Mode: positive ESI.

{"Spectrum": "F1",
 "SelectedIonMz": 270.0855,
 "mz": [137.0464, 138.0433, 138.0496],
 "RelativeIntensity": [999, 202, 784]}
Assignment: Unknown. The spectrum may be mixed. Retention 3.7 min. Energy setting: 35.

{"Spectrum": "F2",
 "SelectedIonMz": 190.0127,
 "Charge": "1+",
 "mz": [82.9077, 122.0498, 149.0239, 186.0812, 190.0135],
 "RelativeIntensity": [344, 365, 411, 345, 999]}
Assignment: Ion formula C5H5KN5O+; adduct and structure open. This ion alone may not settle the call. Much of the strong signal is not assigned to this ion. Retention 3.7 min. Energy setting: 35.

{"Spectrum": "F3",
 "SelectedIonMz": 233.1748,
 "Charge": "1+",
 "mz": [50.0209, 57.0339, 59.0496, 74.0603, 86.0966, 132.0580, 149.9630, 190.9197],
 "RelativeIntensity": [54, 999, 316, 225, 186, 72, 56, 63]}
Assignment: Unknown. Retention 3.7 min. Energy setting: 35.

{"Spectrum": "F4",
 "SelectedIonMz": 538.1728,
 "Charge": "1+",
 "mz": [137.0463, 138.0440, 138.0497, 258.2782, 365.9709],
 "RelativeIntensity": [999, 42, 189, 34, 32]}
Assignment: Ion formula C20H25N8O10+; adduct and structure open. The selected precursor is its M+1 isotope peak. Retention 3.7 min. Energy setting: 35.

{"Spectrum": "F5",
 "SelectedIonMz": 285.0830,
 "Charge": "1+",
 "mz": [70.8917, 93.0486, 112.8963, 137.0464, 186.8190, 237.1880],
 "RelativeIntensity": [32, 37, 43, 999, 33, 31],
 "annotation": ["", "", "", "C5H5N4O+", "", ""]}
Assignment: Tentative composition C10H13N4O6+. Retention 3.7 min. Energy setting: 35.

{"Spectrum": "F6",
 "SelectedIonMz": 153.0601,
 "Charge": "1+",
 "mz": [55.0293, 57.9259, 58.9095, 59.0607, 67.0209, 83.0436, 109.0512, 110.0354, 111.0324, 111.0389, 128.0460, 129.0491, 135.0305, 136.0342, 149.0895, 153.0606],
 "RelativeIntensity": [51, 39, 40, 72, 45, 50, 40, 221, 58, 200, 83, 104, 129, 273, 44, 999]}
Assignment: Ion formula C5H6N5O+; adduct and structure open. The selected precursor is its M+1 isotope peak. Retention 3.7 min. Energy setting: 35.

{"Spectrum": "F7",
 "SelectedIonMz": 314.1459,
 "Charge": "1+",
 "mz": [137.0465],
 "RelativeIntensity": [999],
 "annotation": ["C5H5N4O+"]}
Assignment: Tentative composition C12H20N5O5+. Retention 3.7 min. Energy setting: 35.

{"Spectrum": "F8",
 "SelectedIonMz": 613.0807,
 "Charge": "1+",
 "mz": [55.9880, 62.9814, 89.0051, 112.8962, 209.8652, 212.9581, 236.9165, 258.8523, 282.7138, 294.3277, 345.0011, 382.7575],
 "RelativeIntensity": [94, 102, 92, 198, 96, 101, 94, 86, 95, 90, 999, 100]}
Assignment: Reads as inorganic or metal-containing ion. Retention 3.7 min. Energy setting: 35.

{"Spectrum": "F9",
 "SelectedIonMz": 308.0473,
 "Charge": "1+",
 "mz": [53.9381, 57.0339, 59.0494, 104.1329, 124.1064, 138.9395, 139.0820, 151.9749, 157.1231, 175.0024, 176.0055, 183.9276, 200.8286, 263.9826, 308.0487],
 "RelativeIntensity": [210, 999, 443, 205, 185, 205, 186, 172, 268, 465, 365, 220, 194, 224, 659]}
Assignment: Tentative composition C10H12KN4O5+. The selected precursor is its M+1 isotope peak. Retention 3.8 min. Energy setting: 35.

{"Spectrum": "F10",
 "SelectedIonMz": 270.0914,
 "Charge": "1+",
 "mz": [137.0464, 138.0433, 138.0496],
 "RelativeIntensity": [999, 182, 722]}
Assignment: Tentatively Inosine, O=c1nc[nH]c2c1ncn2C1OC(CO)C(O)C1O (C10H12N4O5, [M+H]+). The selected precursor is its M+1 isotope peak. Retention 3.8 min. Energy setting: 35.

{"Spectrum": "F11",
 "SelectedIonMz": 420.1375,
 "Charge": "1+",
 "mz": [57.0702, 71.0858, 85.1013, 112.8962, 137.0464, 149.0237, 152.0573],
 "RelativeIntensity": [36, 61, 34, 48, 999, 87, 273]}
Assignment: No annotation. Retention 3.8 min. Energy setting: 35.

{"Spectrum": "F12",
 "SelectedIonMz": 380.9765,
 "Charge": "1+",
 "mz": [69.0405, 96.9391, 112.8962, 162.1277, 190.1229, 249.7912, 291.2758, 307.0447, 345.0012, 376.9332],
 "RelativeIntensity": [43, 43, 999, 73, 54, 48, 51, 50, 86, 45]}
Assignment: Reads as inorganic or metal-containing ion. A better scan would help confirm this. Retention 3.8 min. Energy setting: 35.

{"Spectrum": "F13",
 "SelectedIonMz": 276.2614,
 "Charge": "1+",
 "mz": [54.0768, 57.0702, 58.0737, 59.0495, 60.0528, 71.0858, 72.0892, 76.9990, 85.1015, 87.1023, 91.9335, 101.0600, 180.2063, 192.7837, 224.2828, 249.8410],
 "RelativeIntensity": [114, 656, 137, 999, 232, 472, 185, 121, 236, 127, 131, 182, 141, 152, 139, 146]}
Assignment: C16H35O3+; most likely C16H34O3 as [M+H]+. No structure assigned. The selected precursor is its M+1 isotope peak. Retention 3.8 min. Energy setting: 35.

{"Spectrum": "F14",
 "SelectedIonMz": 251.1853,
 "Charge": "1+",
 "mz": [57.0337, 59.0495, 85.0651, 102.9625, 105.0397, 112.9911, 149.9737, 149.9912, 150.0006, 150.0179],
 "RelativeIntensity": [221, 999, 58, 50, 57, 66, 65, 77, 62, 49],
 "annotation": ["C3H5O+", "C3H7O+", "C5H9O+", "", "", "", "", "", "", ""]}
Assignment: Tentatively Tetrapropylene glycol, CC(O)COC(C)COC(C)COC(C)CO (C12H26O5, [M+H]+). A better scan would help confirm this. Retention 3.8 min. Energy setting: 35.
Chance of each structure for C12H26O5 [M+H]+: Tetrapropylene glycol, CC(O)COC(C)COC(C)COC(C)CO: 51% | CC(O)COC(C)COCC(C)OCC(C)O: 8% | CCC(O)OC(C)COCC(C)OC(O)CC: 5% | 1-[2-[2-(2-hydroxypropoxy)propoxy]propoxy]propan-2-ol, CC(O)COCC(C)OCC(C)OCC(C)O: 3% | not listed: 33%

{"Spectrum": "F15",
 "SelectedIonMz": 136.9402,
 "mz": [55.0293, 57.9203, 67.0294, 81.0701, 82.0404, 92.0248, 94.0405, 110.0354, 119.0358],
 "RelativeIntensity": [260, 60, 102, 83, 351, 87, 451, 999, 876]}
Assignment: Unassigned. The spectrum may be mixed. Retention 3.8 min. Energy setting: 35.

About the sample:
Source: Vibrio cholerae
Instrument: Thermo Fusion Orbitrap
Study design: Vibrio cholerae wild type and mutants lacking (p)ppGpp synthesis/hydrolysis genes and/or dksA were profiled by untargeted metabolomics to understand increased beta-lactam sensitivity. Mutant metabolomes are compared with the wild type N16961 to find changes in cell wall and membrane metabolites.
Strain: N16961 background
Method: hilic pos
Material: bacterial cells
Sample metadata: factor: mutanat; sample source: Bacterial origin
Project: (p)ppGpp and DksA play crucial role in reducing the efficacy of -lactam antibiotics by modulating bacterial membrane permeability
